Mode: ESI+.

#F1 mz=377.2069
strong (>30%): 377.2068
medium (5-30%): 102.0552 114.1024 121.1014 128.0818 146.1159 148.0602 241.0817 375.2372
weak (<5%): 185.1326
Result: By mass alone: 114.1024 C5H12N3+, 102.0552 C4H8NO2+. Elutes at 6.7 min.

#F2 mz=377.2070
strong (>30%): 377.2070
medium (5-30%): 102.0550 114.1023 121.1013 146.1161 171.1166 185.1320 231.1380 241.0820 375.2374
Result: By mass alone: 171.1166 C13H15+, 114.1023 C5H12N3+, 102.0550 C4H8NO2+. Elutes at 6.7 min.

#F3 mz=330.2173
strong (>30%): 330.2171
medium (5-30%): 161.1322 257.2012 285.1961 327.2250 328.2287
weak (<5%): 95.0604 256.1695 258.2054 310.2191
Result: Mass differences fit CH3NO to 285.1961. By mass alone: 161.1322 C12H17+, 95.0604 C5H7N2+. Elutes at 6.7 min.

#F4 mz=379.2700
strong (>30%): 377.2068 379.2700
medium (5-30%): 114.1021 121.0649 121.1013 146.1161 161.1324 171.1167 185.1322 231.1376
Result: Tentative composition C20H35N4O3+. This ion alone may not settle the call. Elutes at 6.8 min.

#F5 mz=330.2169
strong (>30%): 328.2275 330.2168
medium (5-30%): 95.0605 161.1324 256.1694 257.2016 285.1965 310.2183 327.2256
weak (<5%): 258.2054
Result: Mass differences fit CH3NO to 285.1965. By mass alone: 161.1324 C12H17+, 95.0605 C5H7N2+. Elutes at 6.8 min.

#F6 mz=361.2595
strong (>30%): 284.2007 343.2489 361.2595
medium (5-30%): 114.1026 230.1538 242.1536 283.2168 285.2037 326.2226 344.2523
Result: Likely formula C20H32N4O2 ([M+H]+, ion C20H33N4O2+). Elutes at 6.8 min.
Annotated peaks: m/z 361.2595 C20H33N4O2+ precursor; m/z 343.2489 C20H31N4O+ (loss of H2O); m/z 326.2226 C20H28N3O+ (loss of H2O + NH3); m/z 284.2007 C19H26NO+ (loss of CH7N3O); m/z 283.2168 C19H27N2+ (loss of CH6N2O2); m/z 242.1536 C16H20NO+; m/z 230.1538 C15H20NO+; m/z 114.1026 C5H12N3+
Candidates for C20H32N4O2 [M+H]+, with the chance of each: C=C1CCCC2(C)CC3(O)C(=C(C)C(=O)N3CCCCNC(=N)N)CC12 (in silico): 0.07; CC1=CC2CC3(O)C(=CC(=O)N3CCCCNC(=N)N)C(C)(C)C2CC1 (in silico): 0.03; something else: 0.90

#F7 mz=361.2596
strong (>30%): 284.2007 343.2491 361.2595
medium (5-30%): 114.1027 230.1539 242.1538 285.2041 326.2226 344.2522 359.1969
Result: Likely formula C20H32N4O2 ([M+H]+, ion C20H33N4O2+). Elutes at 6.8 min.
Annotated peaks: m/z 361.2595 C20H33N4O2+ precursor; m/z 343.2491 C20H31N4O+ (loss of H2O); m/z 326.2226 C20H28N3O+ (loss of H2O + NH3); m/z 284.2007 C19H26NO+ (loss of CH7N3O); m/z 242.1538 C16H20NO+; m/z 230.1539 C15H20NO+; m/z 114.1027 C5H12N3+
Candidates for C20H32N4O2 [M+H]+, with the chance of each: C=C1CCCC2(C)CC3(O)C(=C(C)C(=O)N3CCCCNC(=N)N)CC12 (in silico): 0.07; CC1=CC2CC3(O)C(=CC(=O)N3CCCCNC(=N)N)C(C)(C)C2CC1 (in silico): 0.03; something else: 0.90

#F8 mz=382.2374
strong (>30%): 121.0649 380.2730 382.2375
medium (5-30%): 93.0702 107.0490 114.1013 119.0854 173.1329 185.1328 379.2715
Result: Ion formula C24H32NO3+; adduct and structure open. Elutes at 6.8 min.
Annotated peaks: m/z 382.2375 C24H32NO3+ precursor; m/z 185.1328 C14H17+; m/z 173.1329 C13H17+; m/z 121.0649 C8H9O+; m/z 119.0854 C9H11+; m/z 107.0490 C7H7O+; m/z 93.0702 C7H9+

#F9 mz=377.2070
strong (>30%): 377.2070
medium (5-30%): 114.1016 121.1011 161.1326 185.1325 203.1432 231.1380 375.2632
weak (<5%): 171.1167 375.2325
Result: By mass alone: 171.1167 C13H15+, 161.1326 C12H17+, 114.1016 C5H12N3+. Elutes at 6.9 min.

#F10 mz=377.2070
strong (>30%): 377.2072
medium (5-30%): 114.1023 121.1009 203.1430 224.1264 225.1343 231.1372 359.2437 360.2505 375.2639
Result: By mass alone: 114.1023 C5H12N3+. Elutes at 6.9 min.

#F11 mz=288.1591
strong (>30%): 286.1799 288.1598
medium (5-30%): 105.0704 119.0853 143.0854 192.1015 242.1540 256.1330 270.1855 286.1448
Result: Likely formula C17H21NO3 ([M+H]+, ion C17H22NO3+). Elutes at 6.9 min.

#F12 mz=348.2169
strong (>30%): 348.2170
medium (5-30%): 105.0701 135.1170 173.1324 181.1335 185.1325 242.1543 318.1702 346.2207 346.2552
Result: Tentative composition C20H30NO4+. Elutes at 6.9 min.
Annotated peaks: m/z 348.2170 C20H30NO4+ precursor; m/z 318.1702 C18H24NO4+ (loss of C2H6); m/z 242.1543 C16H20NO+; m/z 185.1325 C14H17+; m/z 173.1324 C13H17+; m/z 105.0701 C8H9+

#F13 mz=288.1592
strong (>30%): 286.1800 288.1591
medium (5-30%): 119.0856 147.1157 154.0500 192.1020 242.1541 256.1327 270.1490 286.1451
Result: Likely formula C17H21NO3 ([M+H]+, ion C17H22NO3+). Elutes at 6.9 min.

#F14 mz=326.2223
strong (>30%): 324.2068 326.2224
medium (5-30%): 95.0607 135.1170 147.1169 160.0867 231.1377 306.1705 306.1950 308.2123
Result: Tentative composition C20H28N3O+. Elutes at 6.9 min.

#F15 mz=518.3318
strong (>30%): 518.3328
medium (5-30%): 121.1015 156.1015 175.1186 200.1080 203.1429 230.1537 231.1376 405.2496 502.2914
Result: Not annotated. Elutes at 6.9 min.

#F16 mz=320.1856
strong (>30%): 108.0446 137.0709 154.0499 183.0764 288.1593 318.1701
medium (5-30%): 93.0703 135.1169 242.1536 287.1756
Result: Likely formula C18H25NO4 ([M+H]+, ion C18H26NO4+). Elutes at 7.0 min.
Annotated peaks: m/z 288.1593 C17H22NO3+ (loss of CH4O); m/z 242.1536 C16H20NO+ (loss of C2H6O3); m/z 154.0499 C7H8NO3+; m/z 108.0446 C6H6NO+; m/z 93.0703 C7H9+

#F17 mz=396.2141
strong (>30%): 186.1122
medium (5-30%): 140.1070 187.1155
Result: Tentative formulas, best first: C16H34N3O6S+ 0.09. By mass alone: 140.1070 C8H14NO+. Elutes at 7.0 min.

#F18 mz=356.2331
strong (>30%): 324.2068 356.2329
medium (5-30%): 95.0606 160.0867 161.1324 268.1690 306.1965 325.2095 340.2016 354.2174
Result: Likely formula C21H29N3O2 ([M+H]+, ion C21H30N3O2+). Elutes at 7.0 min.
Annotated peaks: m/z 356.2329 C21H30N3O2+ precursor; m/z 340.2016 C20H26N3O2+ (loss of CH4); m/z 324.2068 C20H26N3O+ (loss of CH4O); m/z 306.1965 C20H24N3+ (loss of CH6O2); m/z 268.1690 C18H22NO+ (loss of C3H8N2O); m/z 161.1324 C12H17+; m/z 160.0867 C9H10N3+; m/z 95.0606 C5H7N2+

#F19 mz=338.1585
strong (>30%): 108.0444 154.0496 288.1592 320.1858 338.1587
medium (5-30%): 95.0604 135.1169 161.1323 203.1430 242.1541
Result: By mass alone: 161.1323 C12H17+, 154.0496 C7H8NO3+, 108.0444 C6H6NO+, 95.0604 C5H7N2+. Elutes at 7.0 min.

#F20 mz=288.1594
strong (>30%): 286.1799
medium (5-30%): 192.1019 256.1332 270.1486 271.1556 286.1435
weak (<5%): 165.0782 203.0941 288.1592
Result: Likely formula C17H21NO3 ([M+H]+, ion C17H22NO3+). Some main peaks are unassigned, so the spectrum may be mixed. Elutes at 7.0 min.

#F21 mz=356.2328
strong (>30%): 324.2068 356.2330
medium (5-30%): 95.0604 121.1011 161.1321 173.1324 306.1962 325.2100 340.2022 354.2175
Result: Likely formula C21H29N3O2 ([M+H]+, ion C21H30N3O2+). Elutes at 7.0 min.
Annotated peaks: m/z 356.2330 C21H30N3O2+ precursor; m/z 340.2022 C20H26N3O2+ (loss of CH4); m/z 324.2068 C20H26N3O+ (loss of CH4O); m/z 306.1962 C20H24N3+ (loss of CH6O2); m/z 173.1324 C13H17+; m/z 161.1321 C12H17+; m/z 95.0604 C5H7N2+

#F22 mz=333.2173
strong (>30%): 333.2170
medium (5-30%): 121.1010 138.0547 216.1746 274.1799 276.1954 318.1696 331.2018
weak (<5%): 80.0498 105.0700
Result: Tentative formulas, best first: C19H29N2O3+ 0.80. The first would be C19H28N2O3 as [M+H]+. If C19H29N2O3+: fragments: 276.1954 C17H26NO2+, 274.1799 C17H24NO2+, 216.1746 C15H22N+, 138.0547 C7H8NO2+, 105.0700 C8H9+, 80.0498 C5H6N+. Elutes at 7.0 min.

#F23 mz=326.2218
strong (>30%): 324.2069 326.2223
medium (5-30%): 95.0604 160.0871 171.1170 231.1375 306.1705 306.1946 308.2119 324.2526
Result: Tentative composition C20H28N3O+. Elutes at 7.0 min.

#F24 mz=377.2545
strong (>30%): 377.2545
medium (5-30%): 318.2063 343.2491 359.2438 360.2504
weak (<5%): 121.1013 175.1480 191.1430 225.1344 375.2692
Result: Tentative formulas, best first: C20H33N4O3+ 0.80. The first would be C20H32N4O3 as [M+H]+. If C20H33N4O3+: peaks explained: 359.2438 C20H31N4O2+, 318.2063 C19H28NO3+, 225.1344 C10H17N4O2+, 191.1430 C13H19O+, 175.1480 C13H19+. Mass differences fit H2O to 359.2438. Elutes at 7.0 min.

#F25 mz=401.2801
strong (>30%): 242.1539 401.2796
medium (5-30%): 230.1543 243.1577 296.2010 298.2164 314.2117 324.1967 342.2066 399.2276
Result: Tentative composition C24H37N2O3+. Elutes at 7.0 min.
Annotated peaks: m/z 401.2796 C24H37N2O3+ precursor; m/z 342.2066 C21H28NO3+ (loss of C3H9N); m/z 324.1967 C21H26NO2+ (loss of C3H11NO); m/z 314.2117 C20H28NO2+ (loss of C4H9NO); m/z 298.2164 C20H28NO+; m/z 296.2010 C20H26NO+; m/z 242.1539 C16H20NO+; m/z 230.1543 C15H20NO+

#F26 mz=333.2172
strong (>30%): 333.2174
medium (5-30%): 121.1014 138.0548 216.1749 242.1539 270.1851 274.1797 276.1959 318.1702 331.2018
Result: Mass differences fit C3H9NO2 to 242.1539. By mass alone: 138.0548 C7H8NO2+. Elutes at 7.0 min.

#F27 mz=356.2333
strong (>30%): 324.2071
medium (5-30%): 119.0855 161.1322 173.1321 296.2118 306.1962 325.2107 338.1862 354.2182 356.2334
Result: Likely formula C21H29N3O2 ([M+H]+, ion C21H30N3O2+). Elutes at 7.0 min.
Annotated peaks: m/z 356.2334 C21H30N3O2+ precursor; m/z 324.2071 C20H26N3O+ (loss of CH4O); m/z 306.1962 C20H24N3+ (loss of CH6O2); m/z 296.2118 C19H26N3+ (loss of C2H4O2); m/z 173.1321 C13H17+; m/z 161.1322 C12H17+; m/z 119.0855 C9H11+

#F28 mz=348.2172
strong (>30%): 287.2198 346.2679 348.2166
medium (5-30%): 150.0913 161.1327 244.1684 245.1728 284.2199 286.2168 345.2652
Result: Tentative composition C20H30NO4+. This scan alone may not settle the call. Some main peaks are unassigned, so the spectrum may be mixed. Elutes at 7.1 min.

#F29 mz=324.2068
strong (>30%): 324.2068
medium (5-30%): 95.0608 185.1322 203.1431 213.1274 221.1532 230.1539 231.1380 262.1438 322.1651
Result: Ion formula C20H26N3O+; adduct and structure open. This scan alone may not settle the call. Elutes at 7.1 min.
Annotated peaks: m/z 324.2068 C20H26N3O+ precursor; m/z 230.1539 C15H20NO+ (loss of C5H6N2); m/z 213.1274 C15H17O+; m/z 203.1431 C14H19O+; m/z 185.1322 C14H17+; m/z 95.0608 C5H7N2+

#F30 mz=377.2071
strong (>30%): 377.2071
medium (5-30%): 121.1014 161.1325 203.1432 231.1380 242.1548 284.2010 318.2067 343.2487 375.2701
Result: Ion formula C20H29N2O5+; adduct and structure open. This ion alone may not settle the call. Elutes at 7.1 min.
Annotated peaks: m/z 377.2071 C20H29N2O5+ precursor; m/z 318.2067 C19H28NO3+ (loss of CHNO2); m/z 284.2010 C19H26NO+ (loss of CH3NO4); m/z 231.1380 C15H19O2+; m/z 203.1432 C14H19O+; m/z 161.1325 C12H17+

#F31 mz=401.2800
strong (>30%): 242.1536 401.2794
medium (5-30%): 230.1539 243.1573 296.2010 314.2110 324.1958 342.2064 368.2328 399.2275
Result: Tentative composition C24H37N2O3+. Elutes at 7.1 min.
Annotated peaks: m/z 401.2794 C24H37N2O3+ precursor; m/z 368.2328 C24H32O3+•; m/z 342.2064 C21H28NO3+ (loss of C3H9N); m/z 324.1958 C21H26NO2+ (loss of C3H11NO); m/z 314.2110 C20H28NO2+ (loss of C4H9NO); m/z 296.2010 C20H26NO+; m/z 242.1536 C16H20NO+; m/z 230.1539 C15H20NO+

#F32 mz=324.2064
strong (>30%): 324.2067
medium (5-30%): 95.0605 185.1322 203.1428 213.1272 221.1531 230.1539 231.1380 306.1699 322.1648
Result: Ion formula C20H26N3O+; adduct and structure open. This scan alone may not settle the call. Elutes at 7.1 min.
Annotated peaks: m/z 324.2067 C20H26N3O+ precursor; m/z 230.1539 C15H20NO+ (loss of C5H6N2); m/z 213.1272 C15H17O+; m/z 203.1428 C14H19O+; m/z 185.1322 C14H17+; m/z 95.0605 C5H7N2+

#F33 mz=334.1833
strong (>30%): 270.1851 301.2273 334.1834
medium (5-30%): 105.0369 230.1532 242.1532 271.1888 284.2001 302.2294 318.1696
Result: No annotation. Elutes at 7.1 min.

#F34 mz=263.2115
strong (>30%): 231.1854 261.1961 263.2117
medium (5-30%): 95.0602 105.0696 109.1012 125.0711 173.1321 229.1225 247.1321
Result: Ion formula C16H27N2O+; adduct and structure open. This scan alone may not settle the call. Elutes at 7.1 min.
Annotated peaks: m/z 263.2117 C16H27N2O+ precursor; m/z 231.1854 C15H23N2+ (loss of CH4O); m/z 173.1321 C13H17+ (loss of C3H10N2O); m/z 125.0711 C6H9N2O+; m/z 109.1012 C8H13+; m/z 105.0696 C8H9+; m/z 95.0602 C5H7N2+

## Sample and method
Organism: Dysidea (sponge)
Study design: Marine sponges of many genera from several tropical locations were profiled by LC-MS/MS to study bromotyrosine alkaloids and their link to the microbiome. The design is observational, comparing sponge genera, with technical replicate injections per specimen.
Setting: Solomon Islands
Method: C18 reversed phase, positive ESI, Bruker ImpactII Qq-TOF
Extract: dichloromethane-methanol (1:1)
Material: frozen sponge tissue
Study: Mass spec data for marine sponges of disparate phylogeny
Keywords: Marine sponge, Natural products
Repository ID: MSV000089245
